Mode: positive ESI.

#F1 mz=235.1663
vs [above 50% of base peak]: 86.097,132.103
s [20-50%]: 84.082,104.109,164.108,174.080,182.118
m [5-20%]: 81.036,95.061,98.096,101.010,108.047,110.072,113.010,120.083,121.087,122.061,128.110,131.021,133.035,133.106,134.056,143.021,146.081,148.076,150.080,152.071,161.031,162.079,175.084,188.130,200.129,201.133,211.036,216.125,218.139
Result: Tentative composition C10H23N2O4+. Observed at 15 s.
Peak assignments: 200.129: C10H18NO3+; 188.130: C9H18NO3+; 182.118: C10H16NO2+; 164.108: C10H14NO+; 132.103: C6H14NO2+; 122.061: C7H8NO+; 104.109: C5H14NO+; 95.061: C5H7N2+; 86.097: C5H12N+; 84.082: C5H10N+

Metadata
Species named by the depositors: Homo sapiens
Instrument: maXis
Run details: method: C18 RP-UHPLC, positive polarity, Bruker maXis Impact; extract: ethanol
Title: CIAO C18-LC-MS/MS Positive Polarity
Accession: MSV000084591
